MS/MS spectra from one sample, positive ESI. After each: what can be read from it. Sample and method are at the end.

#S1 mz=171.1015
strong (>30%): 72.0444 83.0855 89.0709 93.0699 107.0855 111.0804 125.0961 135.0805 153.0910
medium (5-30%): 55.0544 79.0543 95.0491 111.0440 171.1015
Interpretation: Ion C9H15O3+, likely [M+H]+ of C9H14O3; structure open. Retention 7.1 min.
Annotated peaks: 171.1015: C9H15O3+ (precursor) | 153.0910: C9H13O2+ (loss of H2O) | 135.0805: C9H11O+ (loss of 2 H2O) | 125.0961: C8H13O+ (loss of CH2O2) | 111.0804: C7H11O+ (loss of C2H4O2) | 111.0440: C6H7O2+ (loss of C3H8O) | 107.0855: C8H11+ (loss of CH2O2 + H2O) | 95.0491: C6H7O+ (loss of C3H8O2) | 93.0699: C7H9+ (loss of C2H6O3) | 83.0855: C6H11+ (loss of C3H4O3) | 79.0543: C6H7+ (loss of C3H8O3) | 55.0544: C4H7+

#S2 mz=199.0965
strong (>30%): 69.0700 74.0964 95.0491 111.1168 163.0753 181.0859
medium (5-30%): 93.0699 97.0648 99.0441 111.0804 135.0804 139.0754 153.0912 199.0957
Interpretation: Ion C10H15O4+, likely [M+H]+ of C10H14O4; structure open. Retention 7.0 min.
Annotated peaks: 199.0957: C10H15O4+ (precursor) | 181.0859: C10H13O3+ (loss of H2O) | 163.0753: C10H11O2+ (loss of 2 H2O) | 153.0912: C9H13O2+ (loss of CH2O2) | 139.0754: C8H11O2+ (loss of C2H4O2) | 135.0804: C9H11O+ (loss of CH2O2 + H2O) | 111.1168: C8H15+ (loss of C2O4) | 111.0804: C7H11O+ (loss of C3H4O3) | 99.0441: C5H7O2+ | 97.0648: C6H9O+ | 95.0491: C6H7O+ | 93.0699: C7H9+ | 69.0700: C5H9+

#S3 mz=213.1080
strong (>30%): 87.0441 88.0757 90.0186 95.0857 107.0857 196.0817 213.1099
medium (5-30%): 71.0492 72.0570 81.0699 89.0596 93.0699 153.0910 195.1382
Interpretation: Losses from the precursor: NH3 to 196.0817. Candidate ion formulas, none certain: C6H17N2O6+ (score 0.82, explains 56%). Under C6H17N2O6+: main product ions: 196.0817 C6H14NO6+, 90.0186 C2H4NO3+, 89.0596 C4H9O2+, 88.0757 C4H10NO+, 87.0441 C4H7O2+, 71.0492 C4H7O+. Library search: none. Retention 6.9 min.

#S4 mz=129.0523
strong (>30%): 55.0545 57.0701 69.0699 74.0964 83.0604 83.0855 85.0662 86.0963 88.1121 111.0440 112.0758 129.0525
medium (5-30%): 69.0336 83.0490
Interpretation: Fragments with one fitting formula: 83.0604 C4H7N2+, 57.0701 C4H9+. No confident formula. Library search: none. Retention 6.9 min.

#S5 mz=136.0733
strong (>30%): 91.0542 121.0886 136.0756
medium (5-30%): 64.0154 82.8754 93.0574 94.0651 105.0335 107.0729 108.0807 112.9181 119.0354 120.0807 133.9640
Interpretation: Composition C6H11NNaO+; not identified further. This ion alone may not settle the call. Retention 6.9 min.

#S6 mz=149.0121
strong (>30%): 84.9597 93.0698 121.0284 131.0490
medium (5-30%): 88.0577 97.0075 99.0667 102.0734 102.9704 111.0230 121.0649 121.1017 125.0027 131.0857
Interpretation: Losses from the precursor: C2H6O to 102.9704. No confident formula. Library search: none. Retention 6.9 min.

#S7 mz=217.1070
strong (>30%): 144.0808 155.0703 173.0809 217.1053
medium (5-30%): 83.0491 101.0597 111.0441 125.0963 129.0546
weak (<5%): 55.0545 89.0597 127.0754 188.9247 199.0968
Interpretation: Losses from the precursor: H2O to 199.0968, C6H10O5 to 55.0545. Fragments with one fitting formula: 173.0809 C8H13O4+, 155.0703 C8H11O3+, 144.0808 C10H10N+, 129.0546 C6H9O3+, 127.0754 C7H11O2+, 125.0963 C8H13O+, 111.0441 C6H7O2+, 101.0597 C5H9O2+, 89.0597 C4H9O2+, 83.0491 C5H7O+, 55.0545 C4H7+. No confident formula. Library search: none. Retention 7.0 min.

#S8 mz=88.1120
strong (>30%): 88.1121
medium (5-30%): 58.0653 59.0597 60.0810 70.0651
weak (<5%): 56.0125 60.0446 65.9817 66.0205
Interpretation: Ion C5H14N+, likely [M+H]+ of C5H13N; structure open. Retention 6.9 min.

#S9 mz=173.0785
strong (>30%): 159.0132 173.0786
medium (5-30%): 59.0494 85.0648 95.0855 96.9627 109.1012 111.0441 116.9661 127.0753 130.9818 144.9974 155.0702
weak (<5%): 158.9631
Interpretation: Composition C6H14NaO4+; not identified further. This ion alone may not settle the call. Retention 7.1 min.

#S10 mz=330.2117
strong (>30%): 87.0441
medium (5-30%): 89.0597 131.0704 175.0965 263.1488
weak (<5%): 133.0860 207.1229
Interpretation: Fragments with one fitting formula: 131.0704 C6H11O3+, 89.0597 C4H9O2+, 87.0441 C4H7O2+. No confident formula. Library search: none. Retention 6.9 min.

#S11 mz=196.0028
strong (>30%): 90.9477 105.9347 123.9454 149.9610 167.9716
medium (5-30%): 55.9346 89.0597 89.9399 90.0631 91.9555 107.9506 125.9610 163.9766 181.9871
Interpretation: Reads as inorganic or metal-containing ion. Retention 6.8 min.

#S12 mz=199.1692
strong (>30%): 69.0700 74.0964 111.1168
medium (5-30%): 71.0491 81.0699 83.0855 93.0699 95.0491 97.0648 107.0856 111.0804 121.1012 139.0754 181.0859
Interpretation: Ion C12H23O2+, likely [M+H]+ of C12H22O2; structure open. Retention 7.0 min.
Annotated peaks: 121.1012: C9H13+ (loss of C3H10O2) | 111.1168: C8H15+ (loss of C4H8O2) | 111.0804: C7H11O+ (loss of C5H12O) | 107.0856: C8H11+ (loss of C4H12O2) | 97.0648: C6H9O+ | 95.0491: C6H7O+ | 93.0699: C7H9+ | 83.0855: C6H11+ | 81.0699: C6H9+ | 71.0491: C4H7O+ | 69.0700: C5H9+
Structure candidates for C12H22O2 [M+H]+, most likely first: 0.20 5-Dodecanolide, CCCCCCCC1CCCC(=O)O1 | 0.09 [(Z)-oct-4-enyl] 2-methylpropanoate, CCCC=CCCCOC(=O)C(C)C | 0.08 oct-7-enyl butanoate, C=CCCCCCCOC(=O)CCC | 0.63 other

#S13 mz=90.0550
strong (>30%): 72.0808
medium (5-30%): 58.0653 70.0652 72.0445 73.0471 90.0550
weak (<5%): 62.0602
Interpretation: Composition C3H8NO2+; not identified further. Retention 6.8 min.

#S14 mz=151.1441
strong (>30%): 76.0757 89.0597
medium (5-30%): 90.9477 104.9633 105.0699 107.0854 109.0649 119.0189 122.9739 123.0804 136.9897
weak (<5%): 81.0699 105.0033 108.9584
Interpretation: Best ion formula, uncertain: C6H19N2O2+. This ion alone may not settle the call. Some main peaks are unassigned, so the spectrum may be mixed. Retention 6.8 min.

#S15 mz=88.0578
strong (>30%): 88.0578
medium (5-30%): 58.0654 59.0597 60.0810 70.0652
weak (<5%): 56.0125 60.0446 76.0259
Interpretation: No confident formula. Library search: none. Retention 7.0 min.

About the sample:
Acquired on: Q Exactive HF
Preparation in this study: Reverse phase Acquity HSS T3 column (2.1 x 150 mm, 1.8 um); A water with 0.1% formic acid, B methanol; Q Exactive HF, data dependent MS/MS, positive mode.
Run type: pooled QC
Method: reverse phase, positive mode, data dependent acquisition, Q Exactive HF
Project: Komagataella phaffii metabolites RP MeOH
Keywords: yeast, RP, metabolites
